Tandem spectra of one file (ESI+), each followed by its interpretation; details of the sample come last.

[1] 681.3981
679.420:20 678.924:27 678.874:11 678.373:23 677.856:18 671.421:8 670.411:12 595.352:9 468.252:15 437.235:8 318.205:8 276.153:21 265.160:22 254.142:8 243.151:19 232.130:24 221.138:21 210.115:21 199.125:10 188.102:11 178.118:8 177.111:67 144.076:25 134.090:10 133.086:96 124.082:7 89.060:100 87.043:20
Low-mass fragments fit 144.076 C5H10N3O2+, 133.086 C6H13O3+, 89.060 C4H9O2+, 87.043 C4H7O2+. Possible markers: 133.086 (polyethylene glycol unit), 89.060 (polyethylene glycol unit). Formula: undetermined. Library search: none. Elutes at 3.7 min.

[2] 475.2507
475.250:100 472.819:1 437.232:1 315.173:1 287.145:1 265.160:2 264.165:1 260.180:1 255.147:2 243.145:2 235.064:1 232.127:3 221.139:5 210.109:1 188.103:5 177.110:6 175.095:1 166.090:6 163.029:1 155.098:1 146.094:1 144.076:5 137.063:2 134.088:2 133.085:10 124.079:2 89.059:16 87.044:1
The ion is C21H40NaO10+. Another ion of the same compound would help confirm this. Elutes at 3.7 min.

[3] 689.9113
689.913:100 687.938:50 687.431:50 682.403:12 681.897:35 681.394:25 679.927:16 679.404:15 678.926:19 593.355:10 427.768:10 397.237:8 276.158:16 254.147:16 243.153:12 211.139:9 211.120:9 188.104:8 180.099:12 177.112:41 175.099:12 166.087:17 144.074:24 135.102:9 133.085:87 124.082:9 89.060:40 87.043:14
Low-mass fragments fit 135.102 C6H15O3+, 89.060 C4H9O2+, 87.043 C4H7O2+. Possible markers: 89.060 (polyethylene glycol unit). Formula: undetermined. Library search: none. Elutes at 3.7 min.

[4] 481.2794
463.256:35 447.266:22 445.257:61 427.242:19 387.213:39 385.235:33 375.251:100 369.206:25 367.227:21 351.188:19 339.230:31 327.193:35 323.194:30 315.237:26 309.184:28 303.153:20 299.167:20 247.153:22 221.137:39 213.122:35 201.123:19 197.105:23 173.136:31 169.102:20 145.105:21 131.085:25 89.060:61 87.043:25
Ion formula probably C26H41O8+. A better scan would help confirm this. Elutes at 3.7 min.

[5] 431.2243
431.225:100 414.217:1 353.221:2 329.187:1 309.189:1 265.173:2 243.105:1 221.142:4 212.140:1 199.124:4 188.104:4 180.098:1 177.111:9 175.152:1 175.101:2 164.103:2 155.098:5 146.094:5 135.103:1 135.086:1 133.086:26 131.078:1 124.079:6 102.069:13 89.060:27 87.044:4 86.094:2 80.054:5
Likely formula C19H36O9 ([M+Na]+, ion C19H36NaO9+). Another ion of the same compound would help confirm this. (p = 0.87). Elutes at 3.7 min.
Peaks:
- 431.225: precursor
- 309.189: C14H29O7+
- 243.105: C8H19O8+
- 177.111: C8H17O4+
- 133.086: C6H13O3+
- 89.060: C4H9O2+
- 87.044: C4H7O2+

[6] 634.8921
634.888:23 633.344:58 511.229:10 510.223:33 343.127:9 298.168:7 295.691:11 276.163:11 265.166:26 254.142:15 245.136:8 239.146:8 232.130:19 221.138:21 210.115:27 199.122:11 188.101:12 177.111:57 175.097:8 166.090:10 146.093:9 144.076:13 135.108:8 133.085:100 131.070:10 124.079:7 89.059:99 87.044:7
Low-mass fragments fit 131.070 C6H11O3+, 89.059 C4H9O2+, 87.044 C4H7O2+. Possible markers: 89.059 (polyethylene glycol unit). Formula: undetermined. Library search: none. Elutes at 3.7 min.

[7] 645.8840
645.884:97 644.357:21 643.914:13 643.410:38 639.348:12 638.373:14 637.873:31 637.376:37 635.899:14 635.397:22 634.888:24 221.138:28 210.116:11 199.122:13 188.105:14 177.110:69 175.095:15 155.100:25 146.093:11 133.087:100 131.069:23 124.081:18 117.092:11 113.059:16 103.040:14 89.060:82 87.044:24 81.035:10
Low-mass fragments fit 89.060 C4H9O2+, 87.044 C4H7O2+. Possible markers: 89.060 (polyethylene glycol unit). Formula: undetermined. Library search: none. Elutes at 3.7 min.

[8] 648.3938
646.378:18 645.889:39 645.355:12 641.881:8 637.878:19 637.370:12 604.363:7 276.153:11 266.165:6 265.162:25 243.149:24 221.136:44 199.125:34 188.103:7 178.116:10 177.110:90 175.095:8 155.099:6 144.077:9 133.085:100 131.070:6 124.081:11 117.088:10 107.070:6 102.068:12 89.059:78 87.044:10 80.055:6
Ion formula probably C32H58NO12+. A better scan would help confirm this. (p = 0.83). Elutes at 3.7 min.
Peaks:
- 604.363: C30H54NO11+
- 265.162: C12H25O6+
- 221.136: C10H21O5+
- 177.110: C8H17O4+
- 175.095: C8H15O4+
- 133.085: C6H13O3+
- 131.070: C6H11O3+
- 107.070: C4H11O3+
- 89.059: C4H9O2+
- 87.044: C4H7O2+

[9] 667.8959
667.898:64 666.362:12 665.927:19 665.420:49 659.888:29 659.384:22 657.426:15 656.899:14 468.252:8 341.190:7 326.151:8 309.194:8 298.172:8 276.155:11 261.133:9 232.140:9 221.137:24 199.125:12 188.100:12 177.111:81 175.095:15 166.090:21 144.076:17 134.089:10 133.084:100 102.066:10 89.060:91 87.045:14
Low-mass fragments fit 89.060 C4H9O2+, 87.045 C4H7O2+. Possible markers: 89.060 (polyethylene glycol unit). Formula: undetermined. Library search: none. Elutes at 3.7 min.

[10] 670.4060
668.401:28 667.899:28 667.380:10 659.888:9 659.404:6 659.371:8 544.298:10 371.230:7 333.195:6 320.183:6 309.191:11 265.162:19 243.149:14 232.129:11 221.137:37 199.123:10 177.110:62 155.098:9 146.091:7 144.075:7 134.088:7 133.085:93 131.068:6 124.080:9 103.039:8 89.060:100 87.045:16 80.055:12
Low-mass fragments fit 146.091 C5H12N3O2+, 144.075 C5H10N3O2+, 103.039 C4H7O3+, 89.060 C4H9O2+. Possible markers: 89.060 (polyethylene glycol unit). Candidate ion formulas, none certain: C35H61NO9P+ 0.18. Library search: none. Elutes at 3.7 min.

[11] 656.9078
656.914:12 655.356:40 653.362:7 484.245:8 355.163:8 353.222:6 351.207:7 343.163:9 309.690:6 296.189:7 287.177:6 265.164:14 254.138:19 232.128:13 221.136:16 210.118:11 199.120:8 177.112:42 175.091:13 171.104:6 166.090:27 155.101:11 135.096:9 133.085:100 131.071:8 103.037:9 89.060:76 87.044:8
Low-mass fragments fit 131.071 C6H11O3+, 89.060 C4H9O2+, 87.044 C4H7O2+. Possible markers: 89.060 (polyethylene glycol unit). Formula: undetermined. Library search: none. Elutes at 3.7 min.

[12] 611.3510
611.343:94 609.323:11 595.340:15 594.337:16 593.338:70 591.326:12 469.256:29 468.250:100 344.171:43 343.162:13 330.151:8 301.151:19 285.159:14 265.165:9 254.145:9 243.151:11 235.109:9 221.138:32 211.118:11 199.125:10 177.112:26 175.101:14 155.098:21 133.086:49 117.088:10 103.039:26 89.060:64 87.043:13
Mass differences fit H2O to 593.338. Low-mass fragments fit 103.039 C4H7O3+, 89.060 C4H9O2+, 87.043 C4H7O2+. Possible markers: 89.060 (polyethylene glycol unit). Formula: undetermined. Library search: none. Elutes at 3.7 min.

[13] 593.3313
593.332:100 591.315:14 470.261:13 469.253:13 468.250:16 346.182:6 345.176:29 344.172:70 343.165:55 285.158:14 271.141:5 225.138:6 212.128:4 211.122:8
Likely formula C33H44N4O6 ([M+H]+, ion C33H45N4O6+). (p = 0.86). Elutes at 3.7 min.
Possible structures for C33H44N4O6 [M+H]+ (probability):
- CCC1=C(C)C(=O)NC1CC1=NC(=Cc2[nH]c(CC3NC(=O)C(CC)C3C)c(C)c2CCC(=O)O)C(CCC(=O)O)=C1C (in silico), p=12%
- CCC=C(C)C(Cc1[nH]c(C=C2N=C(CC3NC(=O)C(C)=C3CC)C(C)=C2CCC(=O)O)c(CCC(=O)O)c1C)NC=O, p=4%
- something else, p=84%
Peaks:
- 593.332: precursor
- 470.261: C26H36N3O5+
- 469.253: C28H37O6+
- 344.172: C19H24N2O4+•
- 343.165: C19H23N2O4+
- 285.158: C17H21N2O2+
- 225.138: C15H17N2+
- 211.122: C14H15N2+

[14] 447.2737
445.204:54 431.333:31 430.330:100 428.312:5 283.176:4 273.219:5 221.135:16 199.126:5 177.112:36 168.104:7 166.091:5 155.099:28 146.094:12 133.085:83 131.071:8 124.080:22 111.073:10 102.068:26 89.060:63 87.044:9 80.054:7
The ion is C26H39O6+. A better scan would help confirm this. Some main peaks are unassigned, so the spectrum may be mixed. Elutes at 3.7 min.

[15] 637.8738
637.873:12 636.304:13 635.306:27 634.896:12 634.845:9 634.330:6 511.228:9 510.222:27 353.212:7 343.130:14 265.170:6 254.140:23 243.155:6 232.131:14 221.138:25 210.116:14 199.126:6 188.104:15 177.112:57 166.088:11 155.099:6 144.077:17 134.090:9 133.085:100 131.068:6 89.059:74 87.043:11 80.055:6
Low-mass fragments fit 89.059 C4H9O2+, 87.043 C4H7O2+. Possible markers: 89.059 (polyethylene glycol unit). Formula: undetermined. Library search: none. Elutes at 3.7 min.

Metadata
Sample origin: Homo sapiens
Mass spectrometer: maXis
Study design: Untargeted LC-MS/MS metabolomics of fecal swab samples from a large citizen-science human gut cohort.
Material: feces
Clinical group: unhealthy (not otherwise specified)
Extract: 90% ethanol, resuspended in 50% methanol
Title: AmericanGut3K dataset
